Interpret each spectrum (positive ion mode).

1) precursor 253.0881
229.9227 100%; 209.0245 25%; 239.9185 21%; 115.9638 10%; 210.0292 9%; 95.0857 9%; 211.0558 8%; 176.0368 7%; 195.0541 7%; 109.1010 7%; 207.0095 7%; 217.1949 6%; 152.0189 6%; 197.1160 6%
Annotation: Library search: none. No formula scored well. By mass alone: 109.1010 C8H13+, 95.0857 C7H11+. RT 45 s.

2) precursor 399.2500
199.0719 100% "C6H16O5P+"; 111.0436 46% "C6H7O2+"; 129.0539 32% "C6H9O3+"; 299.1609 27% "C12H28O6P+"; 143.0093 16% "C2H8O5P+"; 101.0593 15% "C5H9O2+"; 101.0958 13% "C6H13O+"; 98.9838 9% "H4O4P+"; 357.9275 9%; 124.9993 4% "C2H6O4P+"
Annotation: [M+H]+ of C18H39O7P; probably Tri(butoxyethyl)phosphate, CCCCOCCOP(=O)(OCCOCCCC)OCCOCCCC or a near isomer. Likely class: Organic phosphoric acids and derivatives. (p = 0.87). RT 56 s.
Ranked candidates for C18H39O7P [M+H]+: 0.44 Tri(butoxyethyl)phosphate, CCCCOCCOP(=O)(OCCOCCCC)OCCOCCCC; 0.56 other

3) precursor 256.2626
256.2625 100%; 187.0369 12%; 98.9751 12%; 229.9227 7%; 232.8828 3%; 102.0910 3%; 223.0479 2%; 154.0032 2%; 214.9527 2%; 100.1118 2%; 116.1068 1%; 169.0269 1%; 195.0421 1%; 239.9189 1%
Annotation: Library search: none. No formula scored well. By mass alone: 116.1068 C6H14NO+, 102.0910 C5H12NO+, 100.1118 C6H14N+. RT 60 s.

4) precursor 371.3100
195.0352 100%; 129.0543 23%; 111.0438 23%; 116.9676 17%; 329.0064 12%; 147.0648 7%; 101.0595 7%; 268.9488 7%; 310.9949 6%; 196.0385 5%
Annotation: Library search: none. No formula scored well. By mass alone: 129.0543 C6H9O3+, 111.0438 C6H7O2+, 101.0595 C5H9O2+. RT 75 s.

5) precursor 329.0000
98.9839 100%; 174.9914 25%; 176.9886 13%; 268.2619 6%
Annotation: Reads as inorganic or metal-containing ion. This scan alone may not settle the call. (p = 0.77). RT 76 s.

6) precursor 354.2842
103.0750 100% "C5H11O2+"; 285.0078 12%; 119.0698 6% "C5H11O3+"; 163.1326 5% "C8H19O3+"
Annotation: Tentative composition C17H40NO6+. Likely class: Organooxygen compounds. (p = 0.68). RT 80 s.
Ranked candidates for C17H36O6 [M+NH4]+: 0.50 CCCCOCCOCCOCOCCOCCOCCCC; 0.50 other

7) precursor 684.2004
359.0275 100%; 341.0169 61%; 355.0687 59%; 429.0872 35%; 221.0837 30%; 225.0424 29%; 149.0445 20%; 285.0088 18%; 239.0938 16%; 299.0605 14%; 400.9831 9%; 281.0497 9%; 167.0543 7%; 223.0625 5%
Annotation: Reads as siloxane background ion. (p = 0.95). RT 103 s.

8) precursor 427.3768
111.0437 100% "C6H7O2+"; 129.0542 67% "C6H9O3+"; 101.0595 51% "C5H9O2+"; 147.0639 6% "C6H11O4+"; 269.2105 5% "C16H29O3+"
Annotation: Ion C26H51O4+, likely [M+H]+ of C26H50O4; structure open. Likely class: Fatty Acyls. (p = 0.99). RT 105 s.
Ranked candidates for C26H50O4 [M+H]+: 0.21 bis(8-methylnonyl) hexanedioate, CC(C)CCCCCCCOC(=O)CCCCC(=O)OCCCCCCCC(C)C; 0.08 didecyl hexanedioate, CCCCCCCCCCOC(=O)CCCCC(=O)OCCCCCCCCCC; 0.03 bis(5-methyl-2-propan-2-ylhexyl) hexanedioate, CC(C)CCC(COC(=O)CCCCC(=O)OCC(CCC(C)C)C(C)C)C(C)C; 0.68 other

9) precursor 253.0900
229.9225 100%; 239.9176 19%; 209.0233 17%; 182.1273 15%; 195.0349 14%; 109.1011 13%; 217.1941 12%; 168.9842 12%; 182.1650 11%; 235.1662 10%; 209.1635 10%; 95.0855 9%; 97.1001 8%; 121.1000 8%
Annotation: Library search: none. No formula scored well. By mass alone: 121.1000 C9H13+, 109.1011 C8H13+, 97.1001 C7H13+, 95.0855 C7H11+. RT 110 s.

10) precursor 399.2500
199.0722 100% "C6H16O5P+"; 111.0439 36% "C6H7O2+"; 129.0542 28% "C6H9O3+"; 299.1610 25% "C12H28O6P+"; 101.0594 16% "C5H9O2+"; 143.0099 15% "C2H8O5P+"; 357.9298 15%; 101.0959 12% "C6H13O+"; 98.9845 5% "H4O4P+"; 309.9082 5%
Annotation: [M+H]+ of C18H39O7P; probably Tri(butoxyethyl)phosphate, CCCCOCCOP(=O)(OCCOCCCC)OCCOCCCC or a near isomer. Likely class: Organic phosphoric acids and derivatives. (p = 0.86). RT 121 s.
Ranked candidates for C18H39O7P [M+H]+: 0.43 Tri(butoxyethyl)phosphate, CCCCOCCOP(=O)(OCCOCCCC)OCCOCCCC; 0.57 other

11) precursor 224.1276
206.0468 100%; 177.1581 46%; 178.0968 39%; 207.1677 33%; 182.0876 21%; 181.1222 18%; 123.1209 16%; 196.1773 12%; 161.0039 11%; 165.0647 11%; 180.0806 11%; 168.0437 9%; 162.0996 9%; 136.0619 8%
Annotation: Tentative composition C12H18NO3+. This scan alone may not settle the call. Some main peaks are unassigned, so the spectrum may be mixed. RT 163 s.

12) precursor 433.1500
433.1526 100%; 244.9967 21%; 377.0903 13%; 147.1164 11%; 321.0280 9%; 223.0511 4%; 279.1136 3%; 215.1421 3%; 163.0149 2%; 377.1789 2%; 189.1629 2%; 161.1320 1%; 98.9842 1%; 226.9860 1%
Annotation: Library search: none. No formula scored well. By mass alone: 161.1320 C12H17+, 147.1164 C11H15+. RT 171 s.

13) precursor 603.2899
287.2362 100% "C20H31O+"; 269.2256 67% "C20H29+"; 155.0100 60% "C3H8O5P+"; 361.2727 31% "C23H37O3+"; 203.1791 21% "C15H23+"; 189.1632 20% "C14H21+"; 441.2396 19% "C23H38O6P+"; 259.2415 11% "C19H31+"; 317.0626 10% "C9H18O10P+"; 175.1480 10% "C13H19+"; 98.9840 9% "H4O4P+"; 245.2258 8% "C18H29+"; 133.1009 8% "C10H13+"; 185.1320 6% "C14H17+"
Annotation: Tentative composition C29H48O11P+. (p = 0.69). RT 173 s.

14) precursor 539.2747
311.2361 100% "C22H31O+"; 539.2748 64% "C28H44O8P+ precursor"; 155.0099 62% "C3H8O5P+"; 385.2726 60% "C25H37O3+"; 293.2254 55% "C22H29+"; 269.2256 27% "C20H29+"; 229.0461 12% "C6H14O7P+"; 227.1782 12% "C17H23+"; 465.2380 10% "C25H38O6P+ (C3H6O2 lost)"; 213.1630 10% "C16H21+"; 283.2407 9% "C21H31+"; 129.0543 8% "C6H9O3+"; 98.9839 7% "H4O4P+"; 199.1476 7% "C15H19+"
Annotation: Tentative composition C28H44O8P+. This ion alone may not settle the call. (p = 0.83). RT 176 s.

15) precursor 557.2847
385.2727 100% "C25H37O3+"; 311.2361 95% "C22H31O+"; 557.2844 53% "C28H46O9P+ precursor"; 293.2256 45% "C22H29+"; 173.0203 43% "C3H10O6P+"; 403.2830 34% "C25H39O4+"; 247.0567 22% "C6H16O8P+"; 98.9840 18% "H4O4P+"; 269.2255 18% "C20H29+"; 465.2381 16% "C25H38O6P+ (C3H8O3 lost)"; 283.2407 15% "C21H31+"; 367.2627 15% "C25H35O2+"; 213.1626 14% "C16H21+"; 129.0543 13% "C6H9O3+"
Annotation: Likely the lipid LPG 22:6 (C28H45O9P, [M+H]+). (p = 0.85). RT 178 s.

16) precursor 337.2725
337.2729 100% "C21H37O3+ precursor"; 95.0854 19% "C7H11+"; 109.1010 13% "C8H13+"; 123.1167 7% "C9H15+"; 121.1009 7% "C9H13+"; 263.2365 6% "C18H31O+ (C3H6O2 lost)"; 133.1009 6% "C10H13+"; 97.1011 5% "C7H13+"; 107.0854 5% "C8H11+"; 93.0698 5% "C7H9+"; 135.1164 5% "C10H15+"; 147.1164 5% "C11H15+"; 161.1320 4% "C12H17+"; 119.0853 4% "C9H11+"
Annotation: Likely the lipid MG 18:2 (C21H38O4, [M+H-H2O]+). (p = 0.72). RT 179 s.

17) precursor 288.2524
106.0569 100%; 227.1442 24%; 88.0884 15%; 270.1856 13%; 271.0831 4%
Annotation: Tentative composition C16H34NO3+. Some main peaks are unassigned, so the spectrum may be mixed. RT 189 s.

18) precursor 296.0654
104.1068 100% "C5H14NO+"; 236.9918 64% "C5H11KO6P+ (C3H9N lost)"; 296.0655 57% "C8H20KNO6P+ precursor"; 237.8876 17%; 272.9004 16%; 254.8897 8%; 214.9529 7%; 164.0923 6%; 255.8990 4%; 236.8957 4%; 271.9039 4%
Annotation: [M+K]+ of C8H20NO6P; best candidate, uncertain: Glycero-3-phosphocholine, C[N+](C)(C)CCOP(=O)([O-])OCC(O)CO. (p = 0.68). RT 205 s.
Ranked candidates for C8H20NO6P [M+K]+: 0.68 Glycero-3-phosphocholine, C[N+](C)(C)CCOP(=O)([O-])OCC(O)CO; 0.32 other

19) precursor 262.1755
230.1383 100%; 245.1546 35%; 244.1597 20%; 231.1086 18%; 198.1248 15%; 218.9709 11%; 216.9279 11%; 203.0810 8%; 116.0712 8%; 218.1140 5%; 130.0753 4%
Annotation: Tentative composition C11H24N3O4+. This scan alone may not settle the call. RT 207 s.

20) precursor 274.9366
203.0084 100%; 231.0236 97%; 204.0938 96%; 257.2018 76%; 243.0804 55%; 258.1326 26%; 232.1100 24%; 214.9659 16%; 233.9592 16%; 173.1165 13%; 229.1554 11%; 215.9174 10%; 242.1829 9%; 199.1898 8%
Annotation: Reads as inorganic or metal-containing ion. This scan alone may not settle the call. (p = 0.78). RT 214 s.

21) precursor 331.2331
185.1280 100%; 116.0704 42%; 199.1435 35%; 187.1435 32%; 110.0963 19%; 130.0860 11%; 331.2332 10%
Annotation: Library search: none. Tentative formulas, best first: C15H31N4O4+ (100% of fragment height). By mass alone: 130.0860 C6H12NO2+, 116.0704 C5H10NO2+, 110.0963 C7H12N+. RT 216 s.

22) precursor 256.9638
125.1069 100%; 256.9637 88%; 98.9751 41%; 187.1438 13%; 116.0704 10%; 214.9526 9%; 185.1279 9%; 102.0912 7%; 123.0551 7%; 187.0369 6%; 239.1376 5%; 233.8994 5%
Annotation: Reads as inorganic or metal-containing ion. This scan alone may not settle the call. (p = 0.78). RT 217 s.

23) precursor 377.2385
377.2381 100% "C16H33N4O6+ precursor"; 116.0703 27% "C5H10NO2+"; 187.1434 22% "C9H19N2O2+"; 345.2123 15% "C15H29N4O5+ (CH4O lost)"; 313.1862 12% "C14H25N4O4+ (C2H8O2 lost)"; 281.1599 10% "C13H21N4O3+ (C3H12O3 lost)"; 155.1173 9% "C8H15N2O+"; 245.1487 5% "C11H21N2O4+"; 360.2122 3% "C16H30N3O6+ (NH3 lost)"; 237.1701 2% "C11H25O5+"
Annotation: [M+H]+ of C16H32N4O6; best candidate, uncertain: COC(=O)NCCCNCCCCN(CCCNC(=O)OC)C(=O)OC. (p = 0.70). RT 220 s.
Ranked candidates for C16H32N4O6 [M+H]+: 0.70 COC(=O)NCCCNCCCCN(CCCNC(=O)OC)C(=O)OC; 0.30 other

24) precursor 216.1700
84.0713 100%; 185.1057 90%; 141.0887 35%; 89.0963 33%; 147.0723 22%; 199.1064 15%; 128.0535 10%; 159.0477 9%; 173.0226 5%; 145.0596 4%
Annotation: The ion is C10H22N3O2+. This scan alone may not settle the call. Some main peaks are unassigned, so the spectrum may be mixed. RT 222 s.

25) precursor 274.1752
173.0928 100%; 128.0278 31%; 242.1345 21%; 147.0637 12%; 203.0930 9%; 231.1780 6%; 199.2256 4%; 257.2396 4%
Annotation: Tentative composition C12H24N3O4+. This scan alone may not settle the call. RT 230 s.

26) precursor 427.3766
111.0437 100% "C6H7O2+"; 129.0542 67% "C6H9O3+"; 101.0595 52% "C5H9O2+"; 164.9192 10%; 269.2102 7% "C16H29O3+"; 147.0649 7% "C6H11O4+"; 402.3170 4%
Annotation: Ion C26H51O4+, likely [M+H]+ of C26H50O4; structure open. Likely class: Fatty Acyls. (p = 0.99). RT 241 s.
Ranked candidates for C26H50O4 [M+H]+: 0.21 bis(8-methylnonyl) hexanedioate, CC(C)CCCCCCCOC(=O)CCCCC(=O)OCCCCCCCC(C)C; 0.08 didecyl hexanedioate, CCCCCCCCCCOC(=O)CCCCC(=O)OCCCCCCCCCC; 0.03 bis(5-methyl-2-propan-2-ylhexyl) hexanedioate, CC(C)CCC(COC(=O)CCCCC(=O)OCC(CCC(C)C)C(C)C)C(C)C; 0.68 other

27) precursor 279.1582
149.0226 100% "C8H5O3+"; 163.1109 17% "C11H15O+"; 95.0855 15% "C7H11+"; 109.1009 14% "C8H13+"; 201.0448 14%; 263.2085 14%; 151.1115 12% "C10H15O+"; 261.1822 11%; 261.2182 11%; 123.0794 11% "C8H11O+"; 137.0956 9% "C9H13O+"; 121.0998 9%; 261.1451 9%; 96.9542 8%
Annotation: Ion C16H23O4+, likely [M+H]+ of C16H22O4; structure open. Likely class: Benzene and substituted derivatives. (p = 0.87). RT 251 s.

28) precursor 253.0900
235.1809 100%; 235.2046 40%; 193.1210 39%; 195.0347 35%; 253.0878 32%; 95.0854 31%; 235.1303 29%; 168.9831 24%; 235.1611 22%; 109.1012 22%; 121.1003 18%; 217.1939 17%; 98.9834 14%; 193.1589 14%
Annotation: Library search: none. No formula scored well. By mass alone: 121.1003 C9H13+, 109.1012 C8H13+, 95.0854 C7H11+. RT 254 s.

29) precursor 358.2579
137.1324 100% "C10H17+"; 138.1353 99%; 145.0493 79% "C6H9O4+"; 95.0855 78% "C7H11+"; 155.1423 51% "C10H19O+"; 144.1017 48% "C7H14NO2+"; 162.1351 37%; 300.1909 33%; 156.1454 32%; 96.0892 31%; 146.0521 31%; 180.1467 26%; 179.1429 23% "C12H19O+"; 103.0387 21% "C4H7O3+"
Annotation: Tentative composition C19H36NO5+. This scan alone may not settle the call. (p = 0.78). RT 280 s.

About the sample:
Organism: Mus musculus
MS platform: LTQ Orbitrap Velos
Run details: method: lipidomics LC-MS/MS positive mode, LTQ Orbitrap Velos; material: lung; time: 2 days
Dataset: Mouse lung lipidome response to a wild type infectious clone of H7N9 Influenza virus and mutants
Tags: omics, lipidomics, H7N9
